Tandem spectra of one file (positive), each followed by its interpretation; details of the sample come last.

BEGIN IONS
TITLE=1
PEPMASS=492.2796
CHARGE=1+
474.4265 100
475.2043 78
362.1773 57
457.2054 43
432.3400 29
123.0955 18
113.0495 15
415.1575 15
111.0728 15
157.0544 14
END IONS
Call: Ion formula C23H42NO10+; adduct and structure open. This scan alone may not settle the call. Some main peaks are unassigned, so the spectrum may be mixed. RT 1.5 min.

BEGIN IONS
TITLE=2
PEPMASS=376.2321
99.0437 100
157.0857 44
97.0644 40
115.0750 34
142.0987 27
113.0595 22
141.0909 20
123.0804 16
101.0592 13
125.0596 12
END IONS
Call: Formula candidates: C18H34NO7+ (87% of fragment height). Under C18H34NO7+: fragment formulas: 157.0857 C8H13O3+, 141.0909 C8H13O2+, 125.0596 C7H9O2+, 123.0804 C8H11O+, 115.0750 C6H11O2+, 113.0595 C6H9O2+, 101.0592 C5H9O2+, 99.0437 C5H7O2+, 97.0644 C6H9O+. RT 1.6 min.

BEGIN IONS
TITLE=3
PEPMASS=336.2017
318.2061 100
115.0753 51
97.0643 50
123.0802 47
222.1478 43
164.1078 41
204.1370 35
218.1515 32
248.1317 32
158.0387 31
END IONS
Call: By mass alone: 123.0802 C8H11O+, 115.0753 C6H11O2+. RT 1.6 min.

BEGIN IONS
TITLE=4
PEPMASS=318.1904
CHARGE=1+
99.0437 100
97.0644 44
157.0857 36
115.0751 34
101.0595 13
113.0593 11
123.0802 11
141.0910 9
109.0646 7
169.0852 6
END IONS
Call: Likely formula C15H24O6 ([M+NH4]+, ion C15H28NO6+). Confidence 0.88. RT 1.6 min.
Assigned peaks: 97.0644: C6H9O+; 99.0437: C5H7O2+; 101.0595: C5H9O2+; 109.0646: C7H9O+; 113.0593: C6H9O2+; 115.0751: C6H11O2+; 123.0802: C8H11O+; 141.0910: C8H13O2+; 157.0857: C8H13O3+; 169.0852: C9H13O3+
Candidates for C15H24O6 [M+NH4]+, with the chance of each: CC=COC1C(C2COC(C)(C)O2)OC2OC(C)(C)OC21: 0.11; something else: 0.89

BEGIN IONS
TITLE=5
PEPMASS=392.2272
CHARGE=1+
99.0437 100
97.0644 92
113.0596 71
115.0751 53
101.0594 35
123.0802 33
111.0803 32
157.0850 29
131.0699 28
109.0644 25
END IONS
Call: Tentative composition C18H34NO8+. Confidence 0.64. RT 1.7 min.
Assigned peaks: 97.0644: C6H9O+; 99.0437: C5H7O2+; 101.0594: C5H9O2+; 109.0644: C7H9O+; 111.0803: C7H11O+; 113.0596: C6H9O2+; 115.0751: C6H11O2+; 123.0802: C8H11O+; 131.0699: C6H11O3+; 157.0850: C8H13O3+

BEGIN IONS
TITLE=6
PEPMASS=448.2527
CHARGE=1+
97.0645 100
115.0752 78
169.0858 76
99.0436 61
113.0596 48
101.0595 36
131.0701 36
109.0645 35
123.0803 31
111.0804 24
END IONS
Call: Tentative composition C21H38NO9+. Confidence 0.59. RT 1.7 min.
Assigned peaks: 97.0645: C6H9O+; 99.0436: C5H7O2+; 101.0595: C5H9O2+; 109.0645: C7H9O+; 111.0804: C7H11O+; 113.0596: C6H9O2+; 115.0752: C6H11O2+; 123.0803: C8H11O+; 131.0701: C6H11O3+; 169.0858: C9H13O3+

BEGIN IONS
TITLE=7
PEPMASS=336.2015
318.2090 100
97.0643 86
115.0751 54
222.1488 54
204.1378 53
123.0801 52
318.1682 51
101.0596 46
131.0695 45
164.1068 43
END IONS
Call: Tentative composition C15H30NO7+. Another ion of the same compound would help confirm this. Confidence 0.68. RT 1.7 min.
Assigned peaks: 97.0643: C6H9O+; 101.0596: C5H9O2+; 115.0751: C6H11O2+; 123.0801: C8H11O+; 131.0695: C6H11O3+; 164.1068: C10H14NO+; 204.1378: C13H18NO+; 222.1488: C13H20NO2+

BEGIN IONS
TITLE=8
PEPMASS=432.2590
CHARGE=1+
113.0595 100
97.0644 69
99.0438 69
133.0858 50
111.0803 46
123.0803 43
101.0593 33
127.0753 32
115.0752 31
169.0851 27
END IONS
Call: Formula candidates: C21H38NO8+ (96% of fragment height). Top candidate: [M+NH4]+ of C21H34O8. Under C21H38NO8+: main product ions: 169.0851 C9H13O3+, 133.0858 C6H13O3+, 127.0753 C7H11O2+, 123.0803 C8H11O+, 115.0752 C6H11O2+, 113.0595 C6H9O2+, 111.0803 C7H11O+, 101.0593 C5H9O2+, 99.0438 C5H7O2+, 97.0644 C6H9O+. RT 1.8 min.

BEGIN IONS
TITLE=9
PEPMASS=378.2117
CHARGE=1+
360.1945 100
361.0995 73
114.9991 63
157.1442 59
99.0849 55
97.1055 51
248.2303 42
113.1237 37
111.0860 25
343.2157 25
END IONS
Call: By mass alone: 157.1442 C7H17N4+. RT 1.8 min.

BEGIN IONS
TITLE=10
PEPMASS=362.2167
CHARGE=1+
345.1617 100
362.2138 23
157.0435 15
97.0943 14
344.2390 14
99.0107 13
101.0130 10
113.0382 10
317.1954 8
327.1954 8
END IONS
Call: Ion formula C17H32NO7+; adduct and structure open. This scan alone may not settle the call. Some main peaks are unassigned, so the spectrum may be mixed. RT 1.8 min.

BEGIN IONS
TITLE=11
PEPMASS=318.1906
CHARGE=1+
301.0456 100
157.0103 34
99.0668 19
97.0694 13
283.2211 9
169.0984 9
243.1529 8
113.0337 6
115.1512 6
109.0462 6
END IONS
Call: Ion formula C15H28NO6+; adduct and structure open. This scan alone may not settle the call. Some main peaks are unassigned, so the spectrum may be mixed. RT 1.9 min.

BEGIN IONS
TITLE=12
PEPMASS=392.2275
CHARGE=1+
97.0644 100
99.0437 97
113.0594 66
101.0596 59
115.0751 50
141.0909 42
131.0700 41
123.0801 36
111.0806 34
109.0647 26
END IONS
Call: Tentative composition C18H34NO8+. Confidence 0.64. RT 1.9 min.
Assigned peaks: 97.0644: C6H9O+; 99.0437: C5H7O2+; 101.0596: C5H9O2+; 109.0647: C7H9O+; 111.0806: C7H11O+; 113.0594: C6H9O2+; 115.0751: C6H11O2+; 123.0801: C8H11O+; 131.0700: C6H11O3+; 141.0909: C8H13O2+

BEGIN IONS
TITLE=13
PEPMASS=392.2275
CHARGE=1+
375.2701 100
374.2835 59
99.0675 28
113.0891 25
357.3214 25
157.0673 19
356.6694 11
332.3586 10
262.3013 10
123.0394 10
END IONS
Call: Unknown. RT 1.9 min.

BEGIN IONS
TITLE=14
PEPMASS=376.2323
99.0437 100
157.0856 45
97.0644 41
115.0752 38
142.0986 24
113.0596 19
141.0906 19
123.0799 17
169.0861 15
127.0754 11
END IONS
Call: Formula candidates: C18H34NO7+ (97% of fragment height). Under C18H34NO7+: main product ions: 169.0861 C9H13O3+, 157.0856 C8H13O3+, 141.0906 C8H13O2+, 127.0754 C7H11O2+, 123.0799 C8H11O+, 115.0752 C6H11O2+, 113.0596 C6H9O2+, 99.0437 C5H7O2+, 97.0644 C6H9O+. RT 1.9 min.

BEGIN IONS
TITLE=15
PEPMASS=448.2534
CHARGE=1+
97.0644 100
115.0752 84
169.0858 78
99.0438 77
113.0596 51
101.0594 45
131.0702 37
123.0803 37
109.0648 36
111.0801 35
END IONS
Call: Tentative composition C21H38NO9+. Confidence 0.59. RT 1.9 min.
Assigned peaks: 97.0644: C6H9O+; 99.0438: C5H7O2+; 101.0594: C5H9O2+; 109.0648: C7H9O+; 111.0801: C7H11O+; 113.0596: C6H9O2+; 115.0752: C6H11O2+; 123.0803: C8H11O+; 131.0702: C6H11O3+; 169.0858: C9H13O3+

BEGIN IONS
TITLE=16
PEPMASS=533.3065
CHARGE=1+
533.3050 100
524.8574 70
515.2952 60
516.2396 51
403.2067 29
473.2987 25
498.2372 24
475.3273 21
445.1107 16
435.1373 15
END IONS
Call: Tentative composition C28H46NaO8+. This scan alone may not settle the call. RT 1.9 min.

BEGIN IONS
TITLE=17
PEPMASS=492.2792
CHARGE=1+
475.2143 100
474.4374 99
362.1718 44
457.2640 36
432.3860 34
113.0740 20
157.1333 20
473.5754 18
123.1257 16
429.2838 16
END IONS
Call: Ion formula C23H42NO10+; adduct and structure open. This scan alone may not settle the call. RT 2.0 min.

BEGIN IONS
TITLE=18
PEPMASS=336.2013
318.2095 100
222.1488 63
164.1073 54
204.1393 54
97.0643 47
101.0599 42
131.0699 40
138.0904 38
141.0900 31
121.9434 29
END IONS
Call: Tentative composition C15H30NO7+. Another ion of the same compound would help confirm this. Confidence 0.72. RT 2.0 min.
Assigned peaks: 97.0643: C6H9O+; 101.0599: C5H9O2+; 131.0699: C6H11O3+; 138.0904: C8H12NO+; 141.0900: C8H13O2+; 164.1073: C10H14NO+; 222.1488: C13H20NO2+

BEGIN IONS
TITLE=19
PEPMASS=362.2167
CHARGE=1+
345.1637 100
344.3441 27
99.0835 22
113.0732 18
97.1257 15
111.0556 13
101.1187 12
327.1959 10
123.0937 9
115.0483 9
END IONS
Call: Ion formula C17H32NO7+; adduct and structure open. This scan alone may not settle the call. Some main peaks are unassigned, so the spectrum may be mixed. RT 2.0 min.

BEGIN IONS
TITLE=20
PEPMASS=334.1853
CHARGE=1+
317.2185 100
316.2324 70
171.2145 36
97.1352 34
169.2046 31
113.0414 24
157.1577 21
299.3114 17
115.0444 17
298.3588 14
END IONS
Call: Ion formula C15H28NO7+; adduct and structure open. This scan alone may not settle the call. Some main peaks are unassigned, so the spectrum may be mixed. RT 2.1 min.

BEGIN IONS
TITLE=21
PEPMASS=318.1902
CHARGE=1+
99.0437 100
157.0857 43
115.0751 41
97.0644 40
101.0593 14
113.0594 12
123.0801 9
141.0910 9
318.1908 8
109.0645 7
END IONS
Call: Likely formula C15H24O6 ([M+NH4]+, ion C15H28NO6+). Confidence 0.87. RT 2.1 min.
Assigned peaks: 97.0644: C6H9O+; 99.0437: C5H7O2+; 101.0593: C5H9O2+; 109.0645: C7H9O+; 113.0594: C6H9O2+; 115.0751: C6H11O2+; 123.0801: C8H11O+; 141.0910: C8H13O2+; 157.0857: C8H13O3+; 318.1908: C15H28NO6+ (precursor)
Candidates for C15H24O6 [M+NH4]+, with the chance of each: CC=COC1C(C2COC(C)(C)O2)OC2OC(C)(C)OC21: 0.11; something else: 0.89

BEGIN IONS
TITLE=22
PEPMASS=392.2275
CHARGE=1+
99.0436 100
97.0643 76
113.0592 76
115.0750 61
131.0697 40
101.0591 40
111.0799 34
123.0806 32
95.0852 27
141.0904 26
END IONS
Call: Tentative composition C18H34NO8+. Confidence 0.64. RT 2.1 min.
Assigned peaks: 95.0852: C7H11+; 97.0643: C6H9O+; 99.0436: C5H7O2+; 101.0591: C5H9O2+; 111.0799: C7H11O+; 113.0592: C6H9O2+; 115.0750: C6H11O2+; 123.0806: C8H11O+; 131.0697: C6H11O3+; 141.0904: C8H13O2+

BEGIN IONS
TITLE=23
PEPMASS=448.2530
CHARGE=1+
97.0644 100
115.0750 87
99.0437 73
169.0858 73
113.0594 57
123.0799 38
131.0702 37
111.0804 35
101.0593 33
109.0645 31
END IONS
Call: Tentative composition C21H38NO9+. Confidence 0.59. RT 2.1 min.
Assigned peaks: 97.0644: C6H9O+; 99.0437: C5H7O2+; 101.0593: C5H9O2+; 109.0645: C7H9O+; 111.0804: C7H11O+; 113.0594: C6H9O2+; 115.0750: C6H11O2+; 123.0799: C8H11O+; 131.0702: C6H11O3+; 169.0858: C9H13O3+

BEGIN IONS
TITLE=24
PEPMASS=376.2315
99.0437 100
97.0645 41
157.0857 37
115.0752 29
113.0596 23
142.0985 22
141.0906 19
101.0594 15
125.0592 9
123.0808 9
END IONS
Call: Formula candidates: C18H34NO7+ (97% of fragment height). Under C18H34NO7+: fragment formulas: 157.0857 C8H13O3+, 141.0906 C8H13O2+, 125.0592 C7H9O2+, 123.0808 C8H11O+, 115.0752 C6H11O2+, 113.0596 C6H9O2+, 101.0594 C5H9O2+, 99.0437 C5H7O2+, 97.0645 C6H9O+. RT 2.1 min.

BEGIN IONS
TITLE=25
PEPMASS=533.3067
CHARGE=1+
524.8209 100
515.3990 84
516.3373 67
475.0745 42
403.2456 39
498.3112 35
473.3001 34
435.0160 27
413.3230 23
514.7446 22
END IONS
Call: Tentative composition C28H46NaO8+. This scan alone may not settle the call. Some main peaks are unassigned, so the spectrum may be mixed. RT 2.1 min.

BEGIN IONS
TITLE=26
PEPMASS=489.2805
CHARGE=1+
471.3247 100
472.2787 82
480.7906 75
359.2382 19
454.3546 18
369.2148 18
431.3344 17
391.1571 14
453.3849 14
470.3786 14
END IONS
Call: Tentative composition C26H42NaO7+. RT 2.2 min.

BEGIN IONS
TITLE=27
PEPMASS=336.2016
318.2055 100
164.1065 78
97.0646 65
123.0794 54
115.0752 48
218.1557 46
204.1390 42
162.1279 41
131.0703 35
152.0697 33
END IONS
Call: Tentative composition C15H30NO7+. Another ion of the same compound would help confirm this. Confidence 0.64. RT 2.2 min.
Assigned peaks: 97.0646: C6H9O+; 115.0752: C6H11O2+; 123.0794: C8H11O+; 131.0703: C6H11O3+; 152.0697: C8H10NO2+; 162.1279: C11H16N+; 164.1065: C10H14NO+; 204.1390: C13H18NO+

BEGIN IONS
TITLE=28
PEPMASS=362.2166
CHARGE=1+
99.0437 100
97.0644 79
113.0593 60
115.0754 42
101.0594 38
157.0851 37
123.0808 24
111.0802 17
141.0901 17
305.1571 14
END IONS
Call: Likely formula C17H28O7 ([M+NH4]+, ion C17H32NO7+). Confidence 0.78. RT 2.3 min.
Assigned peaks: 97.0644: C6H9O+; 99.0437: C5H7O2+; 101.0594: C5H9O2+; 111.0802: C7H11O+; 113.0593: C6H9O2+; 115.0754: C6H11O2+; 123.0808: C8H11O+; 141.0901: C8H13O2+; 157.0851: C8H13O3+

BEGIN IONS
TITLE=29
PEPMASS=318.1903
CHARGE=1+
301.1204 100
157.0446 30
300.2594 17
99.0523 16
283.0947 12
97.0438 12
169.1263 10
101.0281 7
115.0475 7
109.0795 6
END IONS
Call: Ion formula C15H28NO6+; adduct and structure open. This scan alone may not settle the call. Some main peaks are unassigned, so the spectrum may be mixed. RT 2.3 min.

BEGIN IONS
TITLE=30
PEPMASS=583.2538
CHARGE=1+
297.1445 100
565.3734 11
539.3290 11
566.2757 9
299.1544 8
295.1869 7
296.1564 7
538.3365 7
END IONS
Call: Tentative composition C33H35N4O6+. This scan alone may not settle the call. Confidence 0.88. RT 2.3 min.
Assigned peaks: 297.1445: C14H21N2O5+; 299.1544: C21H19N2+

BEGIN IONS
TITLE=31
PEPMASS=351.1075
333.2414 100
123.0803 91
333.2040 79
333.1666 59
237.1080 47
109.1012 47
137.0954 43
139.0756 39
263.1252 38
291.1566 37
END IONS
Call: By mass alone: 139.0756 C8H11O2+, 123.0803 C8H11O+, 109.1012 C8H13+. RT 2.3 min.

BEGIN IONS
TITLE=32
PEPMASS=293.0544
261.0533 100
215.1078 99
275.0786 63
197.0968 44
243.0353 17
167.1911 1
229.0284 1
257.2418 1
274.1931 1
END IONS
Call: Likely inorganic or metal-containing ion. This scan alone may not settle the call. Confidence 0.78. RT 2.3 min.

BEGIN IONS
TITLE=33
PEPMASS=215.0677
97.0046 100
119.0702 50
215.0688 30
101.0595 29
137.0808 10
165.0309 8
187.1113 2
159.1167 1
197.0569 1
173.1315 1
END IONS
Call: Tentative composition C6H16O6P+. Likely class: Organic phosphonic acids and derivatives. Confidence 0.68. RT 2.4 min.
Assigned peaks: 97.0046: CH6O3P+; 101.0595: C5H9O2+; 119.0702: C5H11O3+ (loss of CH5O3P); 165.0309: C5H10O4P+ (loss of CH6O2); 215.0688: C6H16O6P+ (precursor)

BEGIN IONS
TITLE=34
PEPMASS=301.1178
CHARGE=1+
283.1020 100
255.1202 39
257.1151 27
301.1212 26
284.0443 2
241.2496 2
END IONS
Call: Ion formula C16H17N2O4+; adduct and structure open. This scan alone may not settle the call. Some main peaks are unassigned, so the spectrum may be mixed. RT 2.4 min.

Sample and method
Mass spectrometer: LTQ Velos ETD
Sample: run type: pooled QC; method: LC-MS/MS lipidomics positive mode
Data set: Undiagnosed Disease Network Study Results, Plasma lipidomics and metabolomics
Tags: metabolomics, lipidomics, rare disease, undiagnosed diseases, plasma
